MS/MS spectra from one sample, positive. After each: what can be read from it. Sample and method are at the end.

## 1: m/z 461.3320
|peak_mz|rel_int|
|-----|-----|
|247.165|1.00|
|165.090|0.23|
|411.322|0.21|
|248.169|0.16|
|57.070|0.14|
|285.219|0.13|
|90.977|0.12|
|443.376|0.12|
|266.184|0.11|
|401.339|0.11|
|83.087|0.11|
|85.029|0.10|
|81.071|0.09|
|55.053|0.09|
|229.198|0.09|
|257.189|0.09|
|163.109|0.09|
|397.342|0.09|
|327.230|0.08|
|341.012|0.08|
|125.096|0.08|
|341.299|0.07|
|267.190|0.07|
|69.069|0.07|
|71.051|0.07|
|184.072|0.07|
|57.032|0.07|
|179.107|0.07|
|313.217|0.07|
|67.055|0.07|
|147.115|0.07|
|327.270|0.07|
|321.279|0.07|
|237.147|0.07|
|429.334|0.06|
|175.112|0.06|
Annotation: Small ions: 125.096 C8H13O+, 85.029 C4H5O2+, 69.069 C5H9+, 57.070 C4H9+, 55.053 C4H7+. Formula: undetermined. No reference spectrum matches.

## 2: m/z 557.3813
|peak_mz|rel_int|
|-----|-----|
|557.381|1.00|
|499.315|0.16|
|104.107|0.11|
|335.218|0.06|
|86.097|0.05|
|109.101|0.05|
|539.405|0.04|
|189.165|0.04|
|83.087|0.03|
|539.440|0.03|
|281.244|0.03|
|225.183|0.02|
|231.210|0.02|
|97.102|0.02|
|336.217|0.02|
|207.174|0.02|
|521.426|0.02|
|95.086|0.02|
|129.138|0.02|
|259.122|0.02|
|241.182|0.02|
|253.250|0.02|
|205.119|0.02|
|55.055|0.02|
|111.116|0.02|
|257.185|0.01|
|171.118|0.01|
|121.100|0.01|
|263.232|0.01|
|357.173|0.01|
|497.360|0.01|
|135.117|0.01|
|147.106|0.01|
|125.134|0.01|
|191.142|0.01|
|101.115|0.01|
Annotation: Small ions: 129.138 C7H17N2+, 109.101 C8H13+, 104.107 C5H14NO+, 97.102 C7H13+, 86.097 C5H12N+. Formula: undetermined. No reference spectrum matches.

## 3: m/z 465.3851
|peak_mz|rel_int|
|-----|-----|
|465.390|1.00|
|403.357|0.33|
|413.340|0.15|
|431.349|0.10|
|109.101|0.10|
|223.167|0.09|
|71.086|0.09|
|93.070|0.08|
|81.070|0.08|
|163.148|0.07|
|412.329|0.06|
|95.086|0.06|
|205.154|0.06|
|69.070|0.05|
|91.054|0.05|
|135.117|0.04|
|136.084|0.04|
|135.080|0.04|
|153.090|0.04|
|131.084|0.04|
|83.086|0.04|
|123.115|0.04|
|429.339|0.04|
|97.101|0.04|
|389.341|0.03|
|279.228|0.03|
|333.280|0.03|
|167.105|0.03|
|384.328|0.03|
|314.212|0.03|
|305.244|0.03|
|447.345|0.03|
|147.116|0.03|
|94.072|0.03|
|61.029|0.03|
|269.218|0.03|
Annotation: Small ions: 163.148 C12H19+, 109.101 C8H13+, 93.070 C7H9+, 81.070 C6H9+, 71.086 C5H11+. Formula: undetermined. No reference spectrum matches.

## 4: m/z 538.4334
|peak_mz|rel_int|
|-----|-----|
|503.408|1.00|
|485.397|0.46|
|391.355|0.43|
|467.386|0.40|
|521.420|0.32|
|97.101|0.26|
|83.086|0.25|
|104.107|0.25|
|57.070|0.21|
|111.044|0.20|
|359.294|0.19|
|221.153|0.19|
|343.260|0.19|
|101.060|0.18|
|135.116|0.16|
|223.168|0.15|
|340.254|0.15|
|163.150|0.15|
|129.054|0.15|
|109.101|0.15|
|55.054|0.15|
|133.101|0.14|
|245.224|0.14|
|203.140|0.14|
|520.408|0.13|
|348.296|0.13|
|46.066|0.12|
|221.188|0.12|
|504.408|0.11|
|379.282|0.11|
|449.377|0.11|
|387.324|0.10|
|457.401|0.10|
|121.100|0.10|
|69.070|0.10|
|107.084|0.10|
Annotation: Small ions: 111.044 C6H7O2+, 104.107 C5H14NO+, 97.101 C7H13+, 83.086 C6H11+, 57.070 C4H9+. Formula: undetermined. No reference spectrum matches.

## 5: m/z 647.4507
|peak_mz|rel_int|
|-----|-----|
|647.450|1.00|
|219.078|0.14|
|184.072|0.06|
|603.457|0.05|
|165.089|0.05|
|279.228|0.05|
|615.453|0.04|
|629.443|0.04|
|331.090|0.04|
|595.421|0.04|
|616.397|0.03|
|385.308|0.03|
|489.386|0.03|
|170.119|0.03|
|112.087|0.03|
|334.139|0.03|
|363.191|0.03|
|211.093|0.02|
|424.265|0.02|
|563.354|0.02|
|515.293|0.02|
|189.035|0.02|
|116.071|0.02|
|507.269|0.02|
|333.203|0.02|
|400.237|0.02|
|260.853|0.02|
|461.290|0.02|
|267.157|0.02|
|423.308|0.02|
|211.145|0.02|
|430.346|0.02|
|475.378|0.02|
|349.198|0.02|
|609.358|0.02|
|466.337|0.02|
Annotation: Losses from the precursor: H2O to 629.443. Small ions: 112.087 C5H10N3+. Formula: undetermined. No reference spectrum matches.

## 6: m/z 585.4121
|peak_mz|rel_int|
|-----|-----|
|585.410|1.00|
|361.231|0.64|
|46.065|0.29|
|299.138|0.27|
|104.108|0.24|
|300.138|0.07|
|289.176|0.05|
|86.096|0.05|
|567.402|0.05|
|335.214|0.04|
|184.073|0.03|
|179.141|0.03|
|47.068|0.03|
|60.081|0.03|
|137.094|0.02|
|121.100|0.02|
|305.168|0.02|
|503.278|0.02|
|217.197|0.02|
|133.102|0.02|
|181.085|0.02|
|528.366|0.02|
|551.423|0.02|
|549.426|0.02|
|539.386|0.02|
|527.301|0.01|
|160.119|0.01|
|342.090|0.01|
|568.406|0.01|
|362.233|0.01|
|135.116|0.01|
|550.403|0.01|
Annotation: Small ions: 104.108 C5H14NO+, 86.096 C5H12N+, 46.065 C2H8N+. Formula: undetermined. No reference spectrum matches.

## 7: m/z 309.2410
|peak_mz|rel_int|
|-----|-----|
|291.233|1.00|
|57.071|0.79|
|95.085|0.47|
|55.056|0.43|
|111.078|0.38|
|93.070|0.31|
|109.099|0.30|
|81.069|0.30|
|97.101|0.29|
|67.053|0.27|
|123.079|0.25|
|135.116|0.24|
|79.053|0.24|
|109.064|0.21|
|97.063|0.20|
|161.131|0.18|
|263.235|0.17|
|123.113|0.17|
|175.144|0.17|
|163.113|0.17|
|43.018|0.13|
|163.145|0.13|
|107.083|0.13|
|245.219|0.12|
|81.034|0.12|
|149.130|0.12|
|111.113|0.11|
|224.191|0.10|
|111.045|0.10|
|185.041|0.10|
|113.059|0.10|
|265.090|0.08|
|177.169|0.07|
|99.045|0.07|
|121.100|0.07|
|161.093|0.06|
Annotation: Composition C19H33O3+; not identified further.

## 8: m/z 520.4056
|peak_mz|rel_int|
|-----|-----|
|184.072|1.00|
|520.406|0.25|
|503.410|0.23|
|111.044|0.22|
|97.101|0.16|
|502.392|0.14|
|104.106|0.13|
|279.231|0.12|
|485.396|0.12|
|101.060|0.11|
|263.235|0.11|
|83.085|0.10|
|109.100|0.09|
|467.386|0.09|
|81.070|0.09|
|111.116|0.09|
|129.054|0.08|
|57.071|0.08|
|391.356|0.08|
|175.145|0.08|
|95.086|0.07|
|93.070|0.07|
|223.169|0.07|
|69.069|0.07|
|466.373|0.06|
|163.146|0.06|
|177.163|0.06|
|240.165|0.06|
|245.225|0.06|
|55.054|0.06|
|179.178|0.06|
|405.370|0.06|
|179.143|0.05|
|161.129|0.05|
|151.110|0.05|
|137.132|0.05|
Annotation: Small ions: 111.044 C6H7O2+, 104.106 C5H14NO+, 101.060 C5H9O2+, 97.101 C7H13+, 83.085 C6H11+. Formula: undetermined. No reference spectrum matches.

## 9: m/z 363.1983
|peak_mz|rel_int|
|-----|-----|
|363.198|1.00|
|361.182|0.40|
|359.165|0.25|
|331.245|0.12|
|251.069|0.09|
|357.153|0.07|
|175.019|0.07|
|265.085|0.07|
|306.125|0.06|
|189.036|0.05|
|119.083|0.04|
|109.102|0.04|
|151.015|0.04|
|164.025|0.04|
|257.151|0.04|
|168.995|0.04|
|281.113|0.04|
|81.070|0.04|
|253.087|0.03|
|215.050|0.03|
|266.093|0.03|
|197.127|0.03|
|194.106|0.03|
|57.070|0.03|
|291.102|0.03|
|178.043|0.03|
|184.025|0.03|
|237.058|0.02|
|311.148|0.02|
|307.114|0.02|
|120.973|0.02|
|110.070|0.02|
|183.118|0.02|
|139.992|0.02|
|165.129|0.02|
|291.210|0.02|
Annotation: Small ions: 81.070 C6H9+, 57.070 C4H9+. Formula: undetermined. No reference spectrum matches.

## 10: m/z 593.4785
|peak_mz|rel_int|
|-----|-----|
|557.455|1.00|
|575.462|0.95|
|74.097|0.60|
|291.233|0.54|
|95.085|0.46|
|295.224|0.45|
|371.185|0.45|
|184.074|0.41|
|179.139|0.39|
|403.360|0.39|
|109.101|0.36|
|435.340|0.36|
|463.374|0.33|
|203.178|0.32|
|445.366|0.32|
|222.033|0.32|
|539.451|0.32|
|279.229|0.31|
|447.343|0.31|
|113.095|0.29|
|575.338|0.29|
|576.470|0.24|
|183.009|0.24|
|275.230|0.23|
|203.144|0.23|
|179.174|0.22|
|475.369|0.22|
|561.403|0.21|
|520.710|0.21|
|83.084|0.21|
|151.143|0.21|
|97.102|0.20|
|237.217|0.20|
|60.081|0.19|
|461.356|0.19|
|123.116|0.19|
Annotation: Small ions: 109.101 C8H13+, 97.102 C7H13+, 95.085 C7H11+, 74.097 C4H12N+, 60.081 C3H10N+. Formula: undetermined. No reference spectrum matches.

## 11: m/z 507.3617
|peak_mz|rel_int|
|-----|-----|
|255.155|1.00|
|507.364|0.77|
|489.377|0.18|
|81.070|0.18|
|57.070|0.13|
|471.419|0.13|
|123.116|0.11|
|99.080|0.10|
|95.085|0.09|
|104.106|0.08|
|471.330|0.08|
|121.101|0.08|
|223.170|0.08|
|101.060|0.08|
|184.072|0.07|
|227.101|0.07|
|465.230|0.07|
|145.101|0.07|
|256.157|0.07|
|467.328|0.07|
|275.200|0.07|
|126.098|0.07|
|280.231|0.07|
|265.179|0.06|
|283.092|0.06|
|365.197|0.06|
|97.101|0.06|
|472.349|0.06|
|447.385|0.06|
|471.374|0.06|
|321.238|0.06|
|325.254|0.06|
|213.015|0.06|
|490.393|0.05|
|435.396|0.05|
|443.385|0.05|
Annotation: Small ions: 123.116 C9H15+, 104.106 C5H14NO+, 95.085 C7H11+, 81.070 C6H9+, 57.070 C4H9+. Ranked ion formulas (unconfirmed): C25H51N2O8+ (score 0.13, explains 73%). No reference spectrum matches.

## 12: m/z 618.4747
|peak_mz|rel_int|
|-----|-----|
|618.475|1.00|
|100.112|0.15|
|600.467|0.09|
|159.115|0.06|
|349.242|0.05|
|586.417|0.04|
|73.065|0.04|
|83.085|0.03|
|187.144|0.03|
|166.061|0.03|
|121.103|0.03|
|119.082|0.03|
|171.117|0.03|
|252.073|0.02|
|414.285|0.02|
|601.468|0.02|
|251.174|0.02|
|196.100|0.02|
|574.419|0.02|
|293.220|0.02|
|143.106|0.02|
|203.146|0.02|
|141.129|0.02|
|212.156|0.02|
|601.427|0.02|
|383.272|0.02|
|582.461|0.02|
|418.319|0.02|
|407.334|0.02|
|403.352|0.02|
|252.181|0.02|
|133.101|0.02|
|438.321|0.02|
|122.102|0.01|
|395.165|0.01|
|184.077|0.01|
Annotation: Losses from the precursor: H2O to 600.467. Small ions: 171.117 C13H15+, 133.101 C10H13+, 100.112 C6H14N+, 83.085 C6H11+, 73.065 C4H9O+. Formula: undetermined. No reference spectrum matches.

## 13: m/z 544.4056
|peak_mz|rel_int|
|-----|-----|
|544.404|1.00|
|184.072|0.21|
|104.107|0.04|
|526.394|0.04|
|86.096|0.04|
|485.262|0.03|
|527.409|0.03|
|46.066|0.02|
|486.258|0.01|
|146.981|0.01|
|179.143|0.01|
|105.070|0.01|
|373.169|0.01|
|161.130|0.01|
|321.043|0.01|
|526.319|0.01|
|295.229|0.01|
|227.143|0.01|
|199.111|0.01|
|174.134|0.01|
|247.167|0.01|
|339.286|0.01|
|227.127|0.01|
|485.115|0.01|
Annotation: Losses from the precursor: H2O to 526.394. Small ions: 104.107 C5H14NO+, 86.096 C5H12N+, 46.066 C2H8N+. Formula: undetermined. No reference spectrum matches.

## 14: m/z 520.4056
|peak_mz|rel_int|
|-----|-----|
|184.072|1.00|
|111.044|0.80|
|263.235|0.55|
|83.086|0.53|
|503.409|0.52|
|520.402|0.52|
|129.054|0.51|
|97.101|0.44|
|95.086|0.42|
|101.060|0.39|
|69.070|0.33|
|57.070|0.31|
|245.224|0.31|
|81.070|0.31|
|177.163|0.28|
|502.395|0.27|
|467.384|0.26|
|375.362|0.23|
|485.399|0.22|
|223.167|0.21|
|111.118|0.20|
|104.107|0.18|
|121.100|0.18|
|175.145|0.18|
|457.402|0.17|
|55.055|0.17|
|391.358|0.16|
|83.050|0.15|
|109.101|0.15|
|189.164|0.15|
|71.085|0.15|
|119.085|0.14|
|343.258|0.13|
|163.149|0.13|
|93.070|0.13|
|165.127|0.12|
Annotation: Losses from the precursor: H2O to 502.395. Small ions: 129.054 C6H9O3+, 111.044 C6H7O2+, 97.101 C7H13+, 95.086 C7H11+, 83.086 C6H11+. Formula: undetermined. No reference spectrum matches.

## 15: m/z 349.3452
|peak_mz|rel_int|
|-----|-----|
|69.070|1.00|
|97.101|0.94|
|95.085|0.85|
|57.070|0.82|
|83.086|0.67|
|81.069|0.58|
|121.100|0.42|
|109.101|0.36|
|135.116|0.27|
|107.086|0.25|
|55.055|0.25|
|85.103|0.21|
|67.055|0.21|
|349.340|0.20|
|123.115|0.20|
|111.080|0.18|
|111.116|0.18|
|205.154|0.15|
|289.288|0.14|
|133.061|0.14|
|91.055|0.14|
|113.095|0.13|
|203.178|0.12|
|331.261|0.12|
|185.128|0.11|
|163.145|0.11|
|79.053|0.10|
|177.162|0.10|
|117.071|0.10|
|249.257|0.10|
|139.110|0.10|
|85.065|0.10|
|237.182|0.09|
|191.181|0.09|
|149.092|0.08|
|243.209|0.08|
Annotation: Likely formula C24H46O2 ([M+H-H2O]+, ion C24H45O+). Confidence 0.82.

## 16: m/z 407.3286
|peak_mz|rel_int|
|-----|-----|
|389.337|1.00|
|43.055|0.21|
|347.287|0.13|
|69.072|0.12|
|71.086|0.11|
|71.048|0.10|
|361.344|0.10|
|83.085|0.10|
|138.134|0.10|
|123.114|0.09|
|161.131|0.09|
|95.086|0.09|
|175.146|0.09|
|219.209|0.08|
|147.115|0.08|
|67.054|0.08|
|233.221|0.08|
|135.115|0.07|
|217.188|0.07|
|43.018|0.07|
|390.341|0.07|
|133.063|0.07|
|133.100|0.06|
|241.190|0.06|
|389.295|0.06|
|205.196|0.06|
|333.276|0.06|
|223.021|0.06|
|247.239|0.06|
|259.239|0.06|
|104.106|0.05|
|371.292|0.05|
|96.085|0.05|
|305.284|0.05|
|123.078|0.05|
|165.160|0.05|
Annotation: Small ions: 95.086 C7H11+, 83.085 C6H11+, 67.054 C5H7+, 43.055 C3H7+, 43.018 C2H3O+. Formula: undetermined. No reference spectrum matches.

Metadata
Species: Homo sapiens
MS platform: 6545 Q-TOF LC/MS
Project: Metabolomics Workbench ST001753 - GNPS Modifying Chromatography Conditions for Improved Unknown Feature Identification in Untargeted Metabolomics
Keywords: GNPS
